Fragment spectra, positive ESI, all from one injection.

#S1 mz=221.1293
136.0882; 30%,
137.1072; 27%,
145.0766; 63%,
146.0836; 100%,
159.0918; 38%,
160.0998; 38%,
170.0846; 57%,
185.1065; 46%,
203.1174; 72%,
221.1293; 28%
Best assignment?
Ion formula probably C12H17N2O2+. Estimated probability 0.78. Retention 93 s.
Peak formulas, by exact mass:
221.1293 = C12H17N2O2+ (precursor)
203.1174 = C12H15N2O+ (H2O lost)
185.1065 = C12H13N2+ (2 H2O lost)
170.0846 = C11H10N2+•
160.0998 = C10H12N2+•
159.0918 = C10H11N2+ (C2H6O2 lost)
146.0836 = C9H10N2+•
145.0766 = C9H9N2+ (C3H8O2 lost)
137.1072 = C8H13N2+ (C4H4O2 lost)
136.0882 = C9H12O+•

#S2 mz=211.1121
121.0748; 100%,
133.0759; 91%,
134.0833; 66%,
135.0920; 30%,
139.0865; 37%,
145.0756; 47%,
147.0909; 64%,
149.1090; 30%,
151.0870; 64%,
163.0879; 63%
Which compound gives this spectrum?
No annotation. Retention 89 s.

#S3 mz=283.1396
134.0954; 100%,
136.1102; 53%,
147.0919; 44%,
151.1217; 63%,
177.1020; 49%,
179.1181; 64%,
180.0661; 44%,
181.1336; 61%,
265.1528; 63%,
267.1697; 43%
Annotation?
Unknown. Retention 93 s.

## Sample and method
Sample origin: Solanum tuberosum
Mass spectrometer: maXis Impact
Run details: material: potato tuber; treatment: Chips; method: C18 reversed-phase, positive polarity, maXis Impact; flesh color: Red; strain: All Red
Study: Potato Metabolites - C18-LC-MS/MS - Positive Polarity
